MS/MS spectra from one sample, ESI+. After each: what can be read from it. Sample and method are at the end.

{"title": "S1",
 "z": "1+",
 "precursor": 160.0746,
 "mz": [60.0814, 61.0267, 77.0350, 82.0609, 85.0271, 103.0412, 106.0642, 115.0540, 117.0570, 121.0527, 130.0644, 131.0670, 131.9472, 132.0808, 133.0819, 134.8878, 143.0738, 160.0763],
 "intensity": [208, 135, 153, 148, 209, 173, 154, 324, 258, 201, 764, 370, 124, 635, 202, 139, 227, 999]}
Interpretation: Ion formula probably C10H10NO+. Retention time: 37 s.
Peak assignments: 160.0763 precursor | 132.0808 C9H10N+ | 130.0644 C9H8N+ | 115.0540 C9H7+ | 106.0642 C7H8N+
Ranked candidates for C10H9NO [M+H]+: quinolin-4-ylmethanol, OCc1ccnc2ccccc12 (10%) | not listed (90%)

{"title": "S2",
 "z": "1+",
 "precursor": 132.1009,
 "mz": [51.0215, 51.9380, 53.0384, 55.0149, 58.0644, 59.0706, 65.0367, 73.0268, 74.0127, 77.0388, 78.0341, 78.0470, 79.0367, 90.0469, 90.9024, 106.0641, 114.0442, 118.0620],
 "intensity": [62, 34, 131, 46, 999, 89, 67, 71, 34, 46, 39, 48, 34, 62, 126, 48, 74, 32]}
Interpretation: Ion formula C6H14NO2+; adduct and structure open. This scan alone may not settle the call. Retention time: 38 s.
Peak assignments: 73.0268 C3H5O2+ | 58.0644 C3H8N+ | 53.0384 C4H5+ | 51.0215 C4H3+

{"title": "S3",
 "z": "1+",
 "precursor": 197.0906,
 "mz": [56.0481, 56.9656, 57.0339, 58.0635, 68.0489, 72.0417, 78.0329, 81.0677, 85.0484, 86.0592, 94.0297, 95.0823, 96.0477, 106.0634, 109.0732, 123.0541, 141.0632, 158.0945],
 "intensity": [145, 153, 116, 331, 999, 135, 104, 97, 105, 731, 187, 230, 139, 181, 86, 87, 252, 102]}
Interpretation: Ion formula probably C9H13N2O3+. Retention time: 41 s.
Peak assignments: 123.0541 C6H7N2O+ | 106.0634 C7H8N+ | 94.0297 C5H4NO+ | 86.0592 C4H8NO+ | 78.0329 C5H4N+ | 68.0489 C4H6N+ | 58.0635 C3H8N+ | 57.0339 C3H5O+ | 56.0481 C3H6N+

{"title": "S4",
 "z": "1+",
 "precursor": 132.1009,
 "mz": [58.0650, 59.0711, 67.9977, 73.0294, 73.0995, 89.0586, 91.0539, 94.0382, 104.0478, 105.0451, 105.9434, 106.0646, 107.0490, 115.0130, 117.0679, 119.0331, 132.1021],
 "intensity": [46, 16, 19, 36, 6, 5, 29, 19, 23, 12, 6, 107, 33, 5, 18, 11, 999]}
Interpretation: Ion formula C6H14NO2+; adduct and structure open. This scan alone may not settle the call. Retention time: 43 s.

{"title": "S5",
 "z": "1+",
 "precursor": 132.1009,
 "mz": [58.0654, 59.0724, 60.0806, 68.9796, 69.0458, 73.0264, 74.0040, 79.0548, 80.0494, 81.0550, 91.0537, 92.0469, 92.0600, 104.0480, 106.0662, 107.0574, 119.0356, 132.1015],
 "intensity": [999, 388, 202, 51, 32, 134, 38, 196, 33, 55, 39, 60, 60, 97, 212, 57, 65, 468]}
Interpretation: Ion formula C6H14NO2+; adduct and structure open. This scan alone may not settle the call. Retention time: 43 s.
Peak assignments: 132.1015 precursor | 79.0548 C6H7+ | 60.0806 C3H10N+ | 58.0654 C3H8N+
Ranked candidates: (2-hydroxy-3-oxopropyl)-trimethylazanium, C[N+](C)(C)CC(O)C=O as [M]+ (16%) | Beta-alanine betaine, C[N+](C)(C)CCC(=O)[O-] as [M+H]+ (7%) | not listed (77%)

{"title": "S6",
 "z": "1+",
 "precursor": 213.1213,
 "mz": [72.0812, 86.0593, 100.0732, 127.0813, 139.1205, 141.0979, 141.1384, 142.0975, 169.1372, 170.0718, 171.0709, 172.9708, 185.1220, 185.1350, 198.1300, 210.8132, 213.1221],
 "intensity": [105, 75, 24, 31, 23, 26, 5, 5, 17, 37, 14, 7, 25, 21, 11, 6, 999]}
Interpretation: Ion formula C10H17N2O3+; adduct and structure open. This scan alone may not settle the call. Retention time: 45 s.

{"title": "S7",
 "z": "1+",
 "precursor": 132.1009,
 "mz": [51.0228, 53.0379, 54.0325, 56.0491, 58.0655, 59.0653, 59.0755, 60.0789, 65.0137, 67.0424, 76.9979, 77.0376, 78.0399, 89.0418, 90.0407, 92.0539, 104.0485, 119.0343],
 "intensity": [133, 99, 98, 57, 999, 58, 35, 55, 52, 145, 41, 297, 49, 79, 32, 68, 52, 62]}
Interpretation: Ion formula C6H14NO2+; adduct and structure open. This scan alone may not settle the call. Retention time: 45 s.
Peak assignments: 58.0655 C3H8N+ | 56.0491 C3H6N+ | 54.0325 C3H4N+ | 53.0379 C4H5+ | 51.0228 C4H3+

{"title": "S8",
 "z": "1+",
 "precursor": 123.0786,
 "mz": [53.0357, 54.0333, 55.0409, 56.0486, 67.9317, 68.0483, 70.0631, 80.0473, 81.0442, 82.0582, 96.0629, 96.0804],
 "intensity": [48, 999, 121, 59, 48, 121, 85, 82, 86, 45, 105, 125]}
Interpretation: Ion formula C8H11O+; adduct and structure open. This scan alone may not settle the call. Much of the strong signal is not assigned to this ion. Retention time: 49 s.

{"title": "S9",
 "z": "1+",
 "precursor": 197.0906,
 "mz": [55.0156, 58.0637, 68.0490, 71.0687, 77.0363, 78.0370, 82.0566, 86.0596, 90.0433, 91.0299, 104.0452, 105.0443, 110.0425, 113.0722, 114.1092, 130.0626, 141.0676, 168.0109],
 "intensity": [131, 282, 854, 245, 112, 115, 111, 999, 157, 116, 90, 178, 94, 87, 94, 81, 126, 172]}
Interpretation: Ion formula probably C9H13N2O3+. Retention time: 50 s.
Peak assignments: 113.0722 C5H9N2O+ | 105.0443 C6H5N2+ | 91.0299 C5H3N2+ | 86.0596 C4H8NO+ | 68.0490 C4H6N+ | 58.0637 C3H8N+

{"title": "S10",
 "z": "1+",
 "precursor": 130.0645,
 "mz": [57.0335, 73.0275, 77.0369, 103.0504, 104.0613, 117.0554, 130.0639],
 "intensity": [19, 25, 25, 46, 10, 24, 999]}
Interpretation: Ion formula probably C9H8N+. Retention time: 52 s.

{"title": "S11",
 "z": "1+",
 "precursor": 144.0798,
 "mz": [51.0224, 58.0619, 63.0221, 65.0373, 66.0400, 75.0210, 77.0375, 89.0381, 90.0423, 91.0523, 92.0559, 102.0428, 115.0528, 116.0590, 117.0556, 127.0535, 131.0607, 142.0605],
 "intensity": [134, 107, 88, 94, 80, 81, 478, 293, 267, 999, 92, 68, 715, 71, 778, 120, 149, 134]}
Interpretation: Ion formula C10H10N+; adduct and structure open. This scan alone may not settle the call. Retention time: 52 s.
Peak assignments: 127.0535 C10H7+ | 115.0528 C9H7+ | 91.0523 C7H7+ | 89.0381 C7H5+ | 77.0375 C6H5+ | 65.0373 C5H5+ | 63.0221 C5H3+ | 51.0224 C4H3+

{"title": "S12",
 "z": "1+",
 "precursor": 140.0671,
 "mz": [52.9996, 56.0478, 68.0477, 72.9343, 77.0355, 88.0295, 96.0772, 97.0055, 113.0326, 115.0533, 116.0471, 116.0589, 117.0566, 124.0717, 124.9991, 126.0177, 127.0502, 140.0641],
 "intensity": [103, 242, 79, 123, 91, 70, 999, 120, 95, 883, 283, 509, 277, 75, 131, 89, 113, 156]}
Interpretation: Ion formula probably C5H11NNaO2+. This scan alone may not settle the call. Much of the strong signal is not assigned to this ion. Retention time: 53 s.

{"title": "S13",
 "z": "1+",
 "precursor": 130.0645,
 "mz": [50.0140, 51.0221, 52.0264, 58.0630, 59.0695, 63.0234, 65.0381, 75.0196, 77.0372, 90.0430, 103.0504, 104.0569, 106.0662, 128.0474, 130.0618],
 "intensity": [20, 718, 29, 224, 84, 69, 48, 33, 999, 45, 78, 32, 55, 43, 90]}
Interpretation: Ion formula C9H8N+; adduct and structure open. This scan alone may not settle the call. Retention time: 54 s.
Peak assignments: 77.0372 C6H5+ | 65.0381 C5H5+ | 63.0234 C5H3+ | 51.0221 C4H3+

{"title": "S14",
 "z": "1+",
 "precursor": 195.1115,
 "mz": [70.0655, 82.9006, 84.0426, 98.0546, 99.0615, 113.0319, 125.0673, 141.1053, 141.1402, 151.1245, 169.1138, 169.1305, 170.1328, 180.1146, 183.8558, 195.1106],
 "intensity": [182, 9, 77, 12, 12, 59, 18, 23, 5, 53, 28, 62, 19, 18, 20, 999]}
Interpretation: Ion formula probably C10H15N2O2+. This scan alone may not settle the call. Retention time: 54 s.

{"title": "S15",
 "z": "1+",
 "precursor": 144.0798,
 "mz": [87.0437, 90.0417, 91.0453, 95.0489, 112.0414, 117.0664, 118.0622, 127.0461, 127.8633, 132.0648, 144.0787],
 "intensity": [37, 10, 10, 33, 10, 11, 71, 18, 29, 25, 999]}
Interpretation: Ion formula C10H10N+; adduct and structure open. This scan alone may not settle the call. Retention time: 54 s.

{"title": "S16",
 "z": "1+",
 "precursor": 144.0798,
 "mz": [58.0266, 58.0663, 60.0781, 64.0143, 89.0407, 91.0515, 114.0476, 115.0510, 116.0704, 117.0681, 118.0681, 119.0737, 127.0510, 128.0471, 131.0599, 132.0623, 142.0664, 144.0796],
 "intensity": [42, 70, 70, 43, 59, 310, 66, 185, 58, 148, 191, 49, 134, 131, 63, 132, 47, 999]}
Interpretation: Ion formula probably C10H10N+. Retention time: 54 s.

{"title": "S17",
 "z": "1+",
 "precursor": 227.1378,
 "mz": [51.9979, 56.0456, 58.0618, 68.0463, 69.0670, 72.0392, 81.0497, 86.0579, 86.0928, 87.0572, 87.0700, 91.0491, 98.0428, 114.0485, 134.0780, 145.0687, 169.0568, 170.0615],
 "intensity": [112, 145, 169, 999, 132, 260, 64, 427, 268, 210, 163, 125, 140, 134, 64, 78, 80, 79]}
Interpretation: Ion formula probably C11H19N2O3+. Much of the strong signal is not assigned to this ion. Retention time: 56 s.

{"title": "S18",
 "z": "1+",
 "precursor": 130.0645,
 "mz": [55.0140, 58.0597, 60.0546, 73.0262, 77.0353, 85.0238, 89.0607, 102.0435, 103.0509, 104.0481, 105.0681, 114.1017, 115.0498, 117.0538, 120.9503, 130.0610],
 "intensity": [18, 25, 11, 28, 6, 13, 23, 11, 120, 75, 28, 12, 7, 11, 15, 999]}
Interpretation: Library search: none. No formula scored well. By mass alone: 89.0607 C4H9O2+. Commonly read as 89.0607 (polyethylene glycol unit), though other structures fit. Retention time: 56 s.

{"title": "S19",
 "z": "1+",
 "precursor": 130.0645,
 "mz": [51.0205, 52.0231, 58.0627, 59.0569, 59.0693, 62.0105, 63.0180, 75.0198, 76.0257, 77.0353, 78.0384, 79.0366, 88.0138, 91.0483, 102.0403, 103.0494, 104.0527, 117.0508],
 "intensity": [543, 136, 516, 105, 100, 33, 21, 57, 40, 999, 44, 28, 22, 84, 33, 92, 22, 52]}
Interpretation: Ion formula C9H8N+; adduct and structure open. This scan alone may not settle the call. Much of the strong signal is not assigned to this ion. Retention time: 56 s.

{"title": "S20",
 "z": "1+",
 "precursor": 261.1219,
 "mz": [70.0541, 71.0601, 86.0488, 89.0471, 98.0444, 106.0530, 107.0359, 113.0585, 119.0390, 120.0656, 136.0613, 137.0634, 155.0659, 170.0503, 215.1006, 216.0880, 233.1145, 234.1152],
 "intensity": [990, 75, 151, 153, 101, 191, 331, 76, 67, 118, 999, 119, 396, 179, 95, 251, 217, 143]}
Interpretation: Ion formula C14H17N2O3+; adduct and structure open. This scan alone may not settle the call. Retention time: 57 s.

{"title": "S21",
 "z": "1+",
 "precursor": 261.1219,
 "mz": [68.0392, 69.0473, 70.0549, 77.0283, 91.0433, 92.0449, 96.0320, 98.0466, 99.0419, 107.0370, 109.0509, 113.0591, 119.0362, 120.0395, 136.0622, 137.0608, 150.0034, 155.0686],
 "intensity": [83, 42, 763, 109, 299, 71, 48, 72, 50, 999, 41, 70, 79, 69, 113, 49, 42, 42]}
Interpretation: Ion formula C14H17N2O3+; adduct and structure open. This scan alone may not settle the call. Much of the strong signal is not assigned to this ion. Retention time: 57 s.

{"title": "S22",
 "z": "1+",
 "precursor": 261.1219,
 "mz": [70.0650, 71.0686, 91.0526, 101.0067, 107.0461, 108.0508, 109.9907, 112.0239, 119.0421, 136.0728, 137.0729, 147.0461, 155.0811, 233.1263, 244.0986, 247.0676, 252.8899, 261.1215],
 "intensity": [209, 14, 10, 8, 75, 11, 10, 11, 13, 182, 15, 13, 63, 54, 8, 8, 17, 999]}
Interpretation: [M+H]+ of C14H16N2O3; probably cyclo(tyrosyl-prolyl), O=C1NC(Cc2ccc(O)cc2)C(=O)N2CCCC12 or a near isomer. This scan alone may not settle the call. Retention time: 59 s.
Peak assignments: 261.1215 precursor | 233.1263 C13H17N2O2+ | 155.0811 C7H11N2O2+ | 107.0461 C2H7N2O3+ | 91.0526 C7H7+ | 70.0650 C4H8N+
Ranked candidates for C14H16N2O3 [M+H]+: cyclo(tyrosyl-prolyl), O=C1NC(Cc2ccc(O)cc2)C(=O)N2CCCC12 (79%) | O=C1NC2CCCN(C2=O)C1Cc1ccc(O)cc1 (5%) | not listed (16%)

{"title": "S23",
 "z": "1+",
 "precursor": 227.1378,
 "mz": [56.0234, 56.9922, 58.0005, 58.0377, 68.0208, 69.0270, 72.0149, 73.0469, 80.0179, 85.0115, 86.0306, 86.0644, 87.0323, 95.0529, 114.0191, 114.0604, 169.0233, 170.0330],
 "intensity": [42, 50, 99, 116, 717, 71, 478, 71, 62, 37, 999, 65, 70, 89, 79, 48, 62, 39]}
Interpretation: Ion formula probably C11H19N2O3+. This scan alone may not settle the call. Much of the strong signal is not assigned to this ion. Retention time: 61 s.

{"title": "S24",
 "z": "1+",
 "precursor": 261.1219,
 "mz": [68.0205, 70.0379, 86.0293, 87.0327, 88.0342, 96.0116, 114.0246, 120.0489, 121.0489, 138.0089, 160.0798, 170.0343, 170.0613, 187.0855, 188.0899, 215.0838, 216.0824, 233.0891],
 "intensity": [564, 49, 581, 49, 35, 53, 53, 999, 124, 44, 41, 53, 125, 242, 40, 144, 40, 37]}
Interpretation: Ion formula C14H17N2O3+; adduct and structure open. This scan alone may not settle the call. Much of the strong signal is not assigned to this ion. Retention time: 62 s.

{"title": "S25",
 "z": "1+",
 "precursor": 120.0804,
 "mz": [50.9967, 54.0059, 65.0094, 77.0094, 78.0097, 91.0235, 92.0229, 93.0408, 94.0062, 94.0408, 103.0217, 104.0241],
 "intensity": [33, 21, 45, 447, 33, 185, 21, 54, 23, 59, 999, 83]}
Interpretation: Ion formula probably C8H10N+. Much of the strong signal is not assigned to this ion. Retention time: 62 s.

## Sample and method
Species: Antarctic bacteria
MS platform: Agilent QTOF
Dataset: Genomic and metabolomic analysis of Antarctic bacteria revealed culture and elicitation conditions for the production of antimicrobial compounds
